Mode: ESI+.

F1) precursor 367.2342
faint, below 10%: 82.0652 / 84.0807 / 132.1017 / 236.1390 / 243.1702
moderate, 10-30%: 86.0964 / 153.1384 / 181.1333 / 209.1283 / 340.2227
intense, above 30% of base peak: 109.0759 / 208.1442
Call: Best ion formula, uncertain: C18H31N4O4+. Confidence 0.51. tR 201 s.
Fragment ions: 84.0807: C5H10N+; 86.0964: C5H12N+; 109.0759: C6H9N2+; 132.1017: C6H14NO2+; 153.1384: C9H17N2+; 181.1333: C10H17N2O+; 208.1442: C11H18N3O+; 209.1283: C11H17N2O2+; 236.1390: C12H18N3O2+; 340.2227: C17H30N3O4+ (HCN lost)

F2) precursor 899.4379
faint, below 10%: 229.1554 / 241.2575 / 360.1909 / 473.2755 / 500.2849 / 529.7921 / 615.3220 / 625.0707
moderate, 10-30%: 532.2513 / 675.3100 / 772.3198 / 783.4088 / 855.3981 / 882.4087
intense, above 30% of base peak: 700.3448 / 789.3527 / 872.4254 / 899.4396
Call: Neutral losses: NH3 to 882.4087, HCN to 872.4254. tR 199 s.

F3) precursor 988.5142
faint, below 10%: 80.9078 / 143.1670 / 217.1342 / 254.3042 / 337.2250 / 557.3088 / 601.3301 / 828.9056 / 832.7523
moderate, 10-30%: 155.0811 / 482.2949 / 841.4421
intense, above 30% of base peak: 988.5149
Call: Best ion formula, uncertain: C48H71N9NaO12+. Another ion of the same compound would help confirm this. Confidence 0.71. tR 197 s.
Fragment ions: 155.0811: C7H11N2O2+; 217.1342: C13H17N2O+; 337.2250: C20H30N2NaO+; 988.5149: precursor

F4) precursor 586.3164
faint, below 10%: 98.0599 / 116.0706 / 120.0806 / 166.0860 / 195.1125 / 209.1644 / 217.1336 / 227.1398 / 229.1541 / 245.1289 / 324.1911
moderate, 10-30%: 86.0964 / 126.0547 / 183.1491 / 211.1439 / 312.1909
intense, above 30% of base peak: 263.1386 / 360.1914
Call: Small ions: 120.0806 C8H10N+, 98.0599 C5H8NO+, 86.0964 C5H12N+. Ranked ion formulas (unconfirmed): C28H48N3O8S+ (score 0.11, explains 100%). tR 197 s.

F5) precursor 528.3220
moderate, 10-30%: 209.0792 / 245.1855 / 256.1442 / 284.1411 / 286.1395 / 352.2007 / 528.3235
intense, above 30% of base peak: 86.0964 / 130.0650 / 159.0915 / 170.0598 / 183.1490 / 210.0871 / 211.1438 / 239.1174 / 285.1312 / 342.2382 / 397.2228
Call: Small ions: 159.0915 C10H11N2+, 130.0650 C9H8N+, 86.0964 C5H12N+. Often a marker: 159.0915 (tryptophan immonium), 130.0650 (indole methylene), 86.0964 (leucine or isoleucine immonium); isomers are possible. tR 197 s.

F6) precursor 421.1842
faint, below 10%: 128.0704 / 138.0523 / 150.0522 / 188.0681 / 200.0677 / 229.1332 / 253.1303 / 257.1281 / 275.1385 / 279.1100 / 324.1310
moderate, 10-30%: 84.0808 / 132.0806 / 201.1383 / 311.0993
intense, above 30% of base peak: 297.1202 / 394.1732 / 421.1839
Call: Best ion formula, uncertain: C21H26N4NaO4+. Confidence 0.63. tR 198 s.
Fragment ions: 84.0808: C5H10N+; 128.0704: C6H10NO2+; 132.0806: C9H10N+; 138.0523: C5H9NNaO2+; 200.0677: C10H11NNaO2+; 201.1383: C13H17N2+; 229.1332: C14H17N2O+; 257.1281: C15H17N2O2+; 297.1202: C15H18N2NaO3+; 311.0993: C15H16N2NaO4+; 324.1310: C16H19N3NaO3+ (C5H7NO lost); 394.1732: C20H25N3NaO4+ (HCN lost); 421.1839: precursor

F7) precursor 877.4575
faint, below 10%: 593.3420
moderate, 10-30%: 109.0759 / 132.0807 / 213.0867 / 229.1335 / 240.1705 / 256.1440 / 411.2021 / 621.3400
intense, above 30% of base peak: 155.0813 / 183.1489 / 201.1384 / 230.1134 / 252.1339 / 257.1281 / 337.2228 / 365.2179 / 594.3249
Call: Small ions: 132.0807 C9H10N+, 109.0759 C6H9N2+. tR 199 s.

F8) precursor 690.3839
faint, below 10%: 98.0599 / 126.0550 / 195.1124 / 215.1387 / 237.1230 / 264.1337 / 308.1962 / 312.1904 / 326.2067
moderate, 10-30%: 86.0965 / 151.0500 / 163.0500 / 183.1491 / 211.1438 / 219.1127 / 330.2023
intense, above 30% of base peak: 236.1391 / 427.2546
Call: Small ions: 126.0550 C6H8NO2+, 98.0599 C5H8NO+, 86.0965 C5H12N+. Often a marker: 86.0965 (leucine or isoleucine immonium); isomers are possible. tR 197 s.

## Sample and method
Organism: Pseudomonas
Instrument: Q Exactive
Data set: Fractions Pseudomonas
Tags: Bioactivity guided fractionation
